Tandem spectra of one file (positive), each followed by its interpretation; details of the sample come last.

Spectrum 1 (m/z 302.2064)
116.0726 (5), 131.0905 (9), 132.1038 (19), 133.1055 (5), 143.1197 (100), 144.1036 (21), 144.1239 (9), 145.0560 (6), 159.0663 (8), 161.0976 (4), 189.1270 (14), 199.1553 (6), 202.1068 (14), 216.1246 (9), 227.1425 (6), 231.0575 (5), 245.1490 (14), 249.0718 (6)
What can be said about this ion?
C14H28N3O4+; most likely C14H27N3O4 as [M+H]+. No structure assigned. Estimated probability 0.89. It comes off at 2.9 min.
Fragment ions: 143.1197: C7H15N2O+ (loss of C7H13NO3) | 144.1036: C7H14NO2+ (loss of C7H14N2O2) | 159.0663: C7H11O4+ (loss of C7H17N3) | 161.0976: C11H13O+ (loss of C3H15N3O3) | 189.1270: C11H15N3+• | 216.1246: C10H18NO4+ (loss of C4H10N2)
Ranked candidates for C14H27N3O4 [M+H]+: 0.11 Gly-Ile-Leu, CCC(C)C(NC(=O)CN)C(=O)NC(CC(C)C)C(=O)O | 0.11 Gly-Leu-Leu, CC(C)CC(NC(=O)C(CC(C)C)NC(=O)CN)C(=O)O | 0.10 Gly-Ile-Ile, CCC(C)C(NC(=O)C(NC(=O)CN)C(C)CC)C(=O)O | 0.09 Gly-Leu-Ile, CCC(C)C(NC(=O)C(CC(C)C)NC(=O)CN)C(=O)O | 0.04 Ala-Val-Leu, CC(C)CC(NC(=O)C(NC(=O)C(C)N)C(C)C)C(=O)O | 0.55 not listed

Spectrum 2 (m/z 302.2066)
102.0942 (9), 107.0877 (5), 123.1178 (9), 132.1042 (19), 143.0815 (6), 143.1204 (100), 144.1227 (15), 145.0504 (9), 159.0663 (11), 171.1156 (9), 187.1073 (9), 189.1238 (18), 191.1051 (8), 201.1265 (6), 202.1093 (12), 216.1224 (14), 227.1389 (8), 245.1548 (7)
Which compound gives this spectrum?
Tentative composition C14H28N3O4+. This scan alone may not settle the call. Some main peaks are unassigned, so the spectrum may be mixed. It comes off at 2.9 min.

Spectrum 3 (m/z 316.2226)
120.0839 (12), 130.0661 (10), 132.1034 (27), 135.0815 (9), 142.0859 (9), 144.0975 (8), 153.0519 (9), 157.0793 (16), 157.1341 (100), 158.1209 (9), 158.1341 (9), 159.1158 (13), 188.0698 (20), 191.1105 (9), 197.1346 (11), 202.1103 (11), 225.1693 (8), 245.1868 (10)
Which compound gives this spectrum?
Tentative composition C15H30N3O4+. Estimated probability 0.58. It comes off at 2.8 min.
Fragment ions: 130.0661: C9H8N+ (loss of C6H22N2O4) | 132.1034: C6H14NO2+ (loss of C9H16N2O2) | 135.0815: C9H11O+ (loss of C6H19N3O3) | 142.0859: C7H12NO2+ (loss of C8H18N2O2) | 157.1341: C8H17N2O+ (loss of C7H13NO3) | 202.1103: C12H14N2O+• | 245.1868: C12H25N2O3+ (loss of C3H5NO)
Ranked candidates for C15H29N3O4 [M+H]+: 0.12 Leu-Ala-Leu, CC(C)CC(N)C(=O)NC(C)C(=O)NC(CC(C)C)C(=O)O | 0.07 Ala-Ile-Ile, CCC(C)C(NC(=O)C(NC(=O)C(C)N)C(C)CC)C(=O)O | 0.06 Ala-Leu-Leu, CC(C)CC(NC(=O)C(CC(C)C)NC(=O)C(C)N)C(=O)O | 0.05 Ala-Leu-Ile, CCC(C)C(NC(=O)C(CC(C)C)NC(=O)C(C)N)C(=O)O | 0.05 Ala-Ile-Leu, CCC(C)C(NC(=O)C(C)N)C(=O)NC(CC(C)C)C(=O)O | 0.65 not listed

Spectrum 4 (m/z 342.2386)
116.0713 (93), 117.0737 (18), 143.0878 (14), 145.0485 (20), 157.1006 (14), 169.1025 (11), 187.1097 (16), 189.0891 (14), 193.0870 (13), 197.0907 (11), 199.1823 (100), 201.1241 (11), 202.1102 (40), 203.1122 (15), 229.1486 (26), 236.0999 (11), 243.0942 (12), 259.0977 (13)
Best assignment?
C17H32N3O4+; most likely C17H31N3O4 as [M+H]+. No structure assigned. Estimated probability 0.82. It comes off at 2.8 min.
Fragment ions: 116.0713: C5H10NO2+ | 169.1025: C13H13+ (loss of C4H19N3O4) | 187.1097: C8H15N2O3+ (loss of C9H17NO) | 189.0891: C7H13N2O4+ (loss of C10H19N) | 199.1823: C11H23N2O+ (loss of C6H9NO3) | 201.1241: C9H17N2O3+ (loss of C8H15NO) | 229.1486: C15H19NO+•
Ranked candidates for C17H31N3O4 [M+H]+: 0.32 Ile-Ile-Pro, CCC(C)C(N)C(=O)NC(C(=O)N1CCCC1C(=O)O)C(C)CC | 0.20 Ile-Leu-Pro, CCC(C)C(N)C(=O)NC(CC(C)C)C(=O)N1CCCC1C(=O)O | 0.08 Leu-Leu-Pro, CC(C)CC(N)C(=O)NC(CC(C)C)C(=O)N1CCCC1C(=O)O | 0.06 Leu-Ile-Pro, CCC(C)C(NC(=O)C(N)CC(C)C)C(=O)N1CCCC1C(=O)O | 0.34 not listed

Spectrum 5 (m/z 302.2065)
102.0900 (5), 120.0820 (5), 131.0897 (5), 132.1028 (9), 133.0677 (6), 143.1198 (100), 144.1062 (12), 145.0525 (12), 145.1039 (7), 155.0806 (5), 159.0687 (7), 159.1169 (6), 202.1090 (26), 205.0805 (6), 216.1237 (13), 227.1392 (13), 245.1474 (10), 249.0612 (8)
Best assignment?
Tentative composition C14H28N3O4+. This scan alone may not settle the call. Some main peaks are unassigned, so the spectrum may be mixed. It comes off at 2.9 min.

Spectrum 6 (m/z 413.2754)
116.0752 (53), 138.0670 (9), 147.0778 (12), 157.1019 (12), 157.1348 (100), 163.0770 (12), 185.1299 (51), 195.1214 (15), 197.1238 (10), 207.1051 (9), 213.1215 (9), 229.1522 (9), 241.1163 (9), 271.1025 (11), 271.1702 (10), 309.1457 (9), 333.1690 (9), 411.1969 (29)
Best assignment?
Tentative composition C20H37N4O5+. Estimated probability 0.58. It comes off at 3.1 min.
Fragment ions: 138.0670: C6H8N3O+ | 147.0778: C5H11N2O3+ | 157.1019: C12H13+ | 157.1348: C8H17N2O+ | 163.0770: C10H11O2+ | 185.1299: C9H17N2O2+ | 213.1215: C5H17N4O5+ | 271.1702: C18H23O2+ (loss of C2H14N4O3)

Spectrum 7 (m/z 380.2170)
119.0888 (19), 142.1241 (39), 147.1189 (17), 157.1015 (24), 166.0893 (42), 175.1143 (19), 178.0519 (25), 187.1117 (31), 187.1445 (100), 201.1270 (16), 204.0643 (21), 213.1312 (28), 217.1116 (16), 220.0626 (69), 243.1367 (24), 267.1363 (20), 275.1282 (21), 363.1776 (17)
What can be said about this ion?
C19H30N3O5+; most likely C19H29N3O5 as [M+H]+. No structure assigned. This scan alone may not settle the call. Estimated probability 0.76. It comes off at 3.1 min.
Fragment ions: 142.1241: C8H16NO+ | 157.1015: C12H13+ | 178.0519: C9H8NO3+ | 187.1445: C9H19N2O2+ (loss of C10H11NO3) | 201.1270: C12H15N3+• | 217.1116: C13H15NO2+• | 220.0626: C11H10NO4+ (loss of C8H20N2O) | 243.1367: C11H19N2O4+ (loss of C8H11NO) | 267.1363: C13H19N2O4+ (loss of C6H11NO) | 275.1282: C16H19O4+ (loss of C3H11N3O)
Ranked candidates for C19H29N3O5 [M+H]+: 0.15 Thr-Leu-Phe, CC(C)CC(NC(=O)C(N)C(C)O)C(=O)NC(Cc1ccccc1)C(=O)O | 0.10 Thr-Ile-Phe, CCC(C)C(NC(=O)C(N)C(C)O)C(=O)NC(Cc1ccccc1)C(=O)O | 0.75 not listed

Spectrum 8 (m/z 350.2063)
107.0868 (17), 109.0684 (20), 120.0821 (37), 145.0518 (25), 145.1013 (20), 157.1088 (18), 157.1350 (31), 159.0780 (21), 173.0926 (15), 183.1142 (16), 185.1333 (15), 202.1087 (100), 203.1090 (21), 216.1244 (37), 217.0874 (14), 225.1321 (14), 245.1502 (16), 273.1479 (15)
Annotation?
Tentative composition C18H28N3O4+. This scan alone may not settle the call. Estimated probability 0.73. It comes off at 3.1 min.
Fragment ions: 107.0868: C8H11+ | 120.0821: C8H10N+ | 145.1013: C11H13+ | 157.1350: C8H17N2O+ (loss of C10H11NO3) | 159.0780: C6H11N2O3+ (loss of C12H17NO) | 173.0926: C7H13N2O3+ (loss of C11H15NO) | 183.1142: C9H15N2O2+ (loss of C9H13NO2) | 185.1333: C14H17+ (loss of C4H11N3O4) | 202.1087: C9H16NO4+ (loss of C9H12N2) | 203.1090: C13H15O2+ (loss of C5H13N3O2) | 216.1244: C10H18NO4+ (loss of C8H10N2) | 217.0874: C13H13O3+ (loss of C5H15N3O) | 245.1502: C11H21N2O4+ (loss of C7H7N) | 273.1479: C15H19N3O2+•
Ranked candidates for C18H27N3O4 [M+H]+: 0.09 Ala-Phe-Leu, CC(C)CC(NC(=O)C(Cc1ccccc1)NC(=O)C(C)N)C(=O)O | 0.05 Ala-Phe-Ile, CCC(C)C(NC(=O)C(Cc1ccccc1)NC(=O)C(C)N)C(=O)O | 0.86 not listed

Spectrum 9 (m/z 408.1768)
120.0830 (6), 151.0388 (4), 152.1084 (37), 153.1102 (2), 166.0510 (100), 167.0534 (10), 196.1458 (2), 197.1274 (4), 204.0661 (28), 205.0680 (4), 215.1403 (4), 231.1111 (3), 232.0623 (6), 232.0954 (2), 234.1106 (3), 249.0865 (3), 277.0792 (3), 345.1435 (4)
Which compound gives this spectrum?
Tentative composition C19H26N3O7+. Estimated probability 0.60. It comes off at 3.1 min.
Fragment ions: 152.1084: C9H14NO+ | 166.0510: C8H8NO3+ | 204.0661: C11H10NO3+ | 215.1403: C10H19N2O3+ (loss of C9H7NO4) | 232.0623: C12H10NO4+ (loss of C7H16N2O3)

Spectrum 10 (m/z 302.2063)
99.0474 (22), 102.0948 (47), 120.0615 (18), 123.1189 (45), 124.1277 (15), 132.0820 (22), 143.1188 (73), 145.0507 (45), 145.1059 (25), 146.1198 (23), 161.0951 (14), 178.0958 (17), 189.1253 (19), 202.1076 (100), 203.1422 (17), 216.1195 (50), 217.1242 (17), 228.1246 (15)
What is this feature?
C14H28N3O4+; most likely C14H27N3O4 as [M+H]+. No structure assigned. This scan alone may not settle the call. Estimated probability 0.82. It comes off at 3.0 min.
Fragment ions: 132.0820: C9H10N+ (loss of C5H18N2O4) | 143.1188: C7H15N2O+ (loss of C7H13NO3) | 145.0507: C6H9O4+ (loss of C8H19N3) | 161.0951: C9H11N3+• | 189.1253: C8H17N2O3+ (loss of C6H11NO) | 202.1076: C9H16NO4+ (loss of C5H12N2) | 203.1422: C12H17N3+• | 228.1246: C11H18NO4+ (loss of C3H10N2)
Ranked candidates for C14H27N3O4 [M+H]+: 0.09 Gly-Ile-Leu, CCC(C)C(NC(=O)CN)C(=O)NC(CC(C)C)C(=O)O | 0.09 Gly-Leu-Leu, CC(C)CC(NC(=O)C(CC(C)C)NC(=O)CN)C(=O)O | 0.08 Gly-Ile-Ile, CCC(C)C(NC(=O)C(NC(=O)CN)C(C)CC)C(=O)O | 0.07 Gly-Leu-Ile, CCC(C)C(NC(=O)C(CC(C)C)NC(=O)CN)C(=O)O | 0.03 Ala-Val-Leu, CC(C)CC(NC(=O)C(NC(=O)C(C)N)C(C)C)C(=O)O | 0.64 not listed

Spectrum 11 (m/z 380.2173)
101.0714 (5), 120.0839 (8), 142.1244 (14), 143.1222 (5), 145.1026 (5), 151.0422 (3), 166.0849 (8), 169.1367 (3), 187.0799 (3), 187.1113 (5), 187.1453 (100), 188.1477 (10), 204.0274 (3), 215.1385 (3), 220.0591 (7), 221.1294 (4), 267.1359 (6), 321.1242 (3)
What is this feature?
Tentative composition C19H30N3O5+. Estimated probability 0.58. It comes off at 3.0 min.
Fragment ions: 101.0714: C4H9N2O+ | 142.1244: C8H16NO+ | 145.1026: C11H13+ | 187.1453: C9H19N2O2+ (loss of C10H11NO3) | 221.1294: C12H17N2O2+ (loss of C7H13NO3) | 267.1359: C13H19N2O4+ (loss of C6H11NO)
Ranked candidates for C19H29N3O5 [M+H]+: 0.18 Thr-Leu-Phe, CC(C)CC(NC(=O)C(N)C(C)O)C(=O)NC(Cc1ccccc1)C(=O)O | 0.09 Thr-Ile-Phe, CCC(C)C(NC(=O)C(N)C(C)O)C(=O)NC(Cc1ccccc1)C(=O)O | 0.73 not listed

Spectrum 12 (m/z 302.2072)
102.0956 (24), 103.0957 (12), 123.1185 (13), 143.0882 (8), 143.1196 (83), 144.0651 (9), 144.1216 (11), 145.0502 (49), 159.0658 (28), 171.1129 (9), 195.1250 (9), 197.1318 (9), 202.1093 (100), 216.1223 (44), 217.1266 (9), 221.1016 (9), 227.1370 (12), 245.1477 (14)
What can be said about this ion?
C14H28N3O4+; most likely C14H27N3O4 as [M+H]+. No structure assigned. This scan alone may not settle the call. Estimated probability 0.82. It comes off at 3.0 min.
Fragment ions: 123.1185: C9H15+ (loss of C5H13N3O4) | 143.1196: C7H15N2O+ (loss of C7H13NO3) | 145.0502: C6H9O4+ (loss of C8H19N3) | 159.0658: C7H11O4+ (loss of C7H17N3) | 171.1129: C8H15N2O2+ (loss of C6H13NO2) | 202.1093: C9H16NO4+ (loss of C5H12N2)
Ranked candidates for C14H27N3O4 [M+H]+: 0.09 Gly-Ile-Leu, CCC(C)C(NC(=O)CN)C(=O)NC(CC(C)C)C(=O)O | 0.09 Gly-Leu-Leu, CC(C)CC(NC(=O)C(CC(C)C)NC(=O)CN)C(=O)O | 0.08 Gly-Ile-Ile, CCC(C)C(NC(=O)C(NC(=O)CN)C(C)CC)C(=O)O | 0.07 Gly-Leu-Ile, CCC(C)C(NC(=O)C(CC(C)C)NC(=O)CN)C(=O)O | 0.03 Ala-Val-Leu, CC(C)CC(NC(=O)C(NC(=O)C(C)N)C(C)C)C(=O)O | 0.64 not listed

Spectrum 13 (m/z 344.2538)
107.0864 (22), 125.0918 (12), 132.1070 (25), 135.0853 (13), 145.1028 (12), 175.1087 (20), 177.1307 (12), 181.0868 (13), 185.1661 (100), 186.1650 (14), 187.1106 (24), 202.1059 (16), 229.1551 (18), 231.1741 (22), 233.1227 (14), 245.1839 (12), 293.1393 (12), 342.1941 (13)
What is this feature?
Tentative composition C17H34N3O4+. Estimated probability 0.58. It comes off at 3.1 min.
Fragment ions: 107.0864: C8H11+ | 145.1028: C11H13+ (loss of C6H21N3O4) | 175.1087: C7H15N2O3+ (loss of C10H19NO) | 181.0868: C10H13O3+ (loss of C7H21N3O) | 185.1661: C10H21N2O+ (loss of C7H13NO3) | 187.1106: C11H13N3+• | 229.1551: C11H21N2O3+ (loss of C6H13NO)
Ranked candidates for C17H33N3O4 [M+H]+: 0.04 Val-Ile-Leu, CCC(C)C(NC(=O)C(N)C(C)C)C(=O)NC(CC(C)C)C(=O)O | 0.04 Ile-Val-Leu, CCC(C)C(N)C(=O)NC(C(=O)NC(CC(C)C)C(=O)O)C(C)C | 0.03 Val-Ile-Ile, CCC(C)C(NC(=O)C(NC(=O)C(N)C(C)C)C(C)CC)C(=O)O | 0.03 Val-Leu-Ile, CCC(C)C(NC(=O)C(CC(C)C)NC(=O)C(N)C(C)C)C(=O)O | 0.86 not listed

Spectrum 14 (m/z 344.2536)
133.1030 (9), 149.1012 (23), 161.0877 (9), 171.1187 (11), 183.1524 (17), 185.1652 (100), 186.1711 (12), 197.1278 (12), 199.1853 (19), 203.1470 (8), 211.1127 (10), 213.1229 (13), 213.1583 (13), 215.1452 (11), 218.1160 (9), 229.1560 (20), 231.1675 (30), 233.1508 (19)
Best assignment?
C17H34N3O4+; most likely C17H33N3O4 as [M+H]+. No structure assigned. Estimated probability 0.79. It comes off at 3.0 min.
Fragment ions: 133.1030: C10H13+ | 171.1187: C13H15+ (loss of C4H19N3O4) | 185.1652: C10H21N2O+ (loss of C7H13NO3) | 215.1452: C15H19O+ (loss of C2H15N3O3) | 218.1160: C8H16N3O4+ (loss of C9H18) | 229.1560: C11H21N2O3+ (loss of C6H13NO) | 233.1508: C10H21N2O4+ (loss of C7H13N)
Ranked candidates for C17H33N3O4 [M+H]+: 0.20 Val-Ile-Ile, CCC(C)C(NC(=O)C(NC(=O)C(N)C(C)C)C(C)CC)C(=O)O | 0.04 Ile-Val-Ile, CCC(C)C(N)C(=O)NC(C(=O)NC(C(=O)O)C(C)CC)C(C)C | 0.76 not listed

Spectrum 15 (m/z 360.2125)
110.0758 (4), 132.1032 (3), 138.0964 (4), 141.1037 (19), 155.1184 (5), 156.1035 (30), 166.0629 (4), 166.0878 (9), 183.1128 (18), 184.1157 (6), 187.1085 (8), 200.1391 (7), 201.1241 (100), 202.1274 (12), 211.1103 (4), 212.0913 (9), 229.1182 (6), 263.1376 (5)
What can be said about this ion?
C16H30N3O6+; most likely C16H29N3O6 as [M+H]+. No structure assigned. Estimated probability 0.73. It comes off at 2.9 min.
Fragment ions: 141.1037: C7H13N2O+ | 155.1184: C8H15N2O+ | 156.1035: C8H14NO2+ | 166.0878: C9H12NO2+ (loss of C7H18N2O4) | 183.1128: C9H15N2O2+ (loss of C7H15NO4) | 187.1085: C8H15N2O3+ (loss of C8H15NO3) | 200.1391: C9H18N3O2+ (loss of C7H12O4) | 201.1241: C9H17N2O3+ (loss of C7H13NO3) | 229.1182: C10H17N2O4+ (loss of C6H13NO2)

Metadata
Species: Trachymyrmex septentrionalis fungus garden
Mass spectrometer: maXis
Extract: dichloromethane:methanol 2:1
Time: day 0
Treatment: PBS control
Material: fungus garden
Dataset: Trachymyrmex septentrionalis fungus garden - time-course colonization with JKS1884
Tags: Fungal garden, Ants, Trachymyrmex septentrionalis, Fungus-growing ants, Trichoderma sp.
Accession: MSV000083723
